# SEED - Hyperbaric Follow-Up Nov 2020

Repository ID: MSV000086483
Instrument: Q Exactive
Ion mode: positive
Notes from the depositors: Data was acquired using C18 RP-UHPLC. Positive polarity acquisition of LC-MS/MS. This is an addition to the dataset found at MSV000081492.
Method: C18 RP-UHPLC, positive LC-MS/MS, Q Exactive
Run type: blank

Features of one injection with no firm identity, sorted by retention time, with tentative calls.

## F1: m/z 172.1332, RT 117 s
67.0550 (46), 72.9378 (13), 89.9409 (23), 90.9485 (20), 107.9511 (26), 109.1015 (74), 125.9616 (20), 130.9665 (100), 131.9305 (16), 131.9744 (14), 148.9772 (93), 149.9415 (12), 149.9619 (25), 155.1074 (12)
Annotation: Likely formula C9H14O2 ([M+NH4]+, ion C9H18NO2+). Some main peaks are unassigned, so the spectrum may be mixed.

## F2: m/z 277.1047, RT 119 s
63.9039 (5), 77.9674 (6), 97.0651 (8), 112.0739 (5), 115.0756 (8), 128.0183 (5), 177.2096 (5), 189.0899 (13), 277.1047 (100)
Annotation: Best ion formula, uncertain: C13H18NaO5+.
Peak assignments: 97.0651: C6H9O+; 115.0756: C6H11O2+; 189.0899: C10H14NaO2+ (C3H4O3 lost); 277.1047: C13H18NaO5+ precursor

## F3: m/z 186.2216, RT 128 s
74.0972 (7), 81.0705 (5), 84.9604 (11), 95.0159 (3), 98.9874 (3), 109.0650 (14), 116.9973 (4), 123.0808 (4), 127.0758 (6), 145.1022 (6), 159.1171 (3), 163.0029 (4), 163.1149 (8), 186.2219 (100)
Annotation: Best ion formula, uncertain: C12H28N+.

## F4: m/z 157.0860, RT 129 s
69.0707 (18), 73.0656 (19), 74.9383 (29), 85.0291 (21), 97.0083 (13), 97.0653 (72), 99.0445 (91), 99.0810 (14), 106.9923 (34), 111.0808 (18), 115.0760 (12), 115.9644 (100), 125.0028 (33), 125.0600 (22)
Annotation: Ion formula C8H13O3+; adduct and structure open.
Peak assignments: 69.0707: C5H9+ (C3H4O3 lost); 73.0656: C4H9O+ (C4H4O2 lost); 85.0291: C4H5O2+ (C4H8O lost); 97.0653: C6H9O+ (C2H4O2 lost); 99.0445: C5H7O2+ (C3H6O lost); 99.0810: C6H11O+ (C2H2O2 lost); 111.0808: C7H11O+ (CH2O2 lost); 115.0760: C6H11O2+ (C2H2O lost); 125.0600: C7H9O2+ (CH4O lost)
Possible structures for C8H12O3 [M+H]+ (probability): 4-hydroxy-6-methoxyhepta-3,5-dien-2-one, COC(C)=CC(O)=CC(C)=O: 0.15; none of these: 0.85

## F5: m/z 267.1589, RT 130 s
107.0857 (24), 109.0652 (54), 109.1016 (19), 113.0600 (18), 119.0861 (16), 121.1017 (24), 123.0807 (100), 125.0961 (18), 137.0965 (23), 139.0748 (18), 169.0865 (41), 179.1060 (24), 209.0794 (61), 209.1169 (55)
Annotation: Likely formula C15H22O4 ([M+H]+, ion C15H23O4+).
Peak assignments: 107.0857: C8H11+; 109.0652: C7H9O+; 109.1016: C8H13+; 113.0600: C6H9O2+; 119.0861: C9H11+; 121.1017: C9H13+; 123.0807: C8H11O+; 125.0961: C8H13O+; 137.0965: C9H13O+; 139.0748: C8H11O2+; 169.0865: C9H13O3+ (C6H10O lost); 209.1169: C12H17O3+ (C3H6O lost)

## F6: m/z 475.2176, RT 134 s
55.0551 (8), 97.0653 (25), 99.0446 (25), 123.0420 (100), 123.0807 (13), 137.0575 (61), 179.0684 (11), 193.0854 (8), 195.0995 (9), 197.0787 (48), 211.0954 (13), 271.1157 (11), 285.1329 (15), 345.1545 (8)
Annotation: Fragments with one fitting formula: 123.0807 C8H11O+, 99.0446 C5H7O2+, 97.0653 C6H9O+.

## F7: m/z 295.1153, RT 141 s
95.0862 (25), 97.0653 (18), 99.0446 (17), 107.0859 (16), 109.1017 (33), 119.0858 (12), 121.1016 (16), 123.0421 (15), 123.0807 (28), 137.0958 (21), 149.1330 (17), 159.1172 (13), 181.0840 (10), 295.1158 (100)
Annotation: Best ion formula, uncertain: C13H20NaO6+.
Peak assignments: 95.0862: C7H11+; 97.0653: C6H9O+; 99.0446: C5H7O2+; 107.0859: C8H11+; 109.1017: C8H13+; 119.0858: C9H11+; 121.1016: C9H13+; 123.0421: C5H8NaO2+; 123.0807: C8H11O+; 137.0958: C9H13O+; 149.1330: C11H17+; 159.1172: C12H15+; 181.0840: C8H14NaO3+; 295.1158: C13H20NaO6+ precursor

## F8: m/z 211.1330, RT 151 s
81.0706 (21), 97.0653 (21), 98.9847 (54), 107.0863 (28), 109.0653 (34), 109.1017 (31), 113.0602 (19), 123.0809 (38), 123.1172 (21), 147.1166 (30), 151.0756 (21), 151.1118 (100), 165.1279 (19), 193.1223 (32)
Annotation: Likely formula C12H18O3 ([M+H]+, ion C12H19O3+).
Peak assignments: 81.0706: C6H9+; 97.0653: C6H9O+; 107.0863: C8H11+; 109.0653: C7H9O+; 109.1017: C8H13+; 113.0602: C6H9O2+ (C6H10O lost); 123.0809: C8H11O+ (C4H8O2 lost); 123.1172: C9H15+ (C3H4O3 lost); 147.1166: C11H15+ (CH2O2 + H2O lost); 151.0756: C9H11O2+ (C3H8O lost); 151.1118: C10H15O+ (C2H4O2 lost); 165.1279: C11H17O+ (CH2O2 lost); 193.1223: C12H17O2+ (H2O lost)

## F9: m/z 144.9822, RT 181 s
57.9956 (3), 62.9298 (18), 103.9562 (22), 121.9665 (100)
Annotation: Likely inorganic or metal-containing ion.

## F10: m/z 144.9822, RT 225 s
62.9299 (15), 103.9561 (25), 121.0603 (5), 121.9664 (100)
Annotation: Likely inorganic or metal-containing ion.

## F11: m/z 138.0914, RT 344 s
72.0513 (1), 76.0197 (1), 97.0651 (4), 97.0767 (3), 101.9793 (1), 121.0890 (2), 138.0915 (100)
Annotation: Ion formula C8H12NO+; adduct and structure open.

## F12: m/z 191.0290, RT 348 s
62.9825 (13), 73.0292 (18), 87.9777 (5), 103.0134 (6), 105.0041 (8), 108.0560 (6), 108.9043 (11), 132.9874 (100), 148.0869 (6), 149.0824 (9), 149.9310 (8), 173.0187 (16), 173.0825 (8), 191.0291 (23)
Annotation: Likely inorganic or metal-containing ion.

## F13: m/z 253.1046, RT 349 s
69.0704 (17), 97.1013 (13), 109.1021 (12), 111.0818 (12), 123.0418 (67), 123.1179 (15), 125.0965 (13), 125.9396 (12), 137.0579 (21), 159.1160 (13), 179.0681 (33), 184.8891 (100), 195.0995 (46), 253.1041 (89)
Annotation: Best ion formula, uncertain: C11H18NaO5+. The call may need more than this one scan.
Peak assignments: 69.0704: C5H9+; 97.1013: C7H13+; 109.1021: C8H13+; 123.0418: C5H8NaO2+; 123.1179: C9H15+; 125.0965: C8H13O+; 137.0579: C6H10NaO2+; 179.0681: C8H12NaO3+ (C3H6O2 lost); 195.0995: C9H16NaO3+ (C2H2O2 lost); 253.1041: C11H18NaO5+ precursor

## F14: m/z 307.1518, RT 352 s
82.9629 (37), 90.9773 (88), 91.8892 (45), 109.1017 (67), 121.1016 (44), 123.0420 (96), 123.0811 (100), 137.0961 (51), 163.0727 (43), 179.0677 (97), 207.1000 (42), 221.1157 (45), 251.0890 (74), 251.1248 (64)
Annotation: Best ion formula, uncertain: C15H24NaO5+.
Peak assignments: 109.1017: C8H13+; 121.1016: C9H13+; 123.0420: C5H8NaO2+; 123.0811: C8H11O+; 137.0961: C9H13O+; 163.0727: C8H12NaO2+; 179.0677: C8H12NaO3+; 207.1000: C10H16NaO3+; 221.1157: C11H18NaO3+ (C4H6O2 lost); 251.0890: C11H16NaO5+ (C4H8 lost)

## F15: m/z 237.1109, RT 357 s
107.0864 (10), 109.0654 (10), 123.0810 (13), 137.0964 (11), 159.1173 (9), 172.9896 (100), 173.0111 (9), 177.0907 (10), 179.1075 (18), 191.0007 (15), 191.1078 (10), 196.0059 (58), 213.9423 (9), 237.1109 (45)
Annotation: Best ion formula, uncertain: C11H18NaO4+. The call may need more than this one scan. Some main peaks are unassigned, so the spectrum may be mixed.
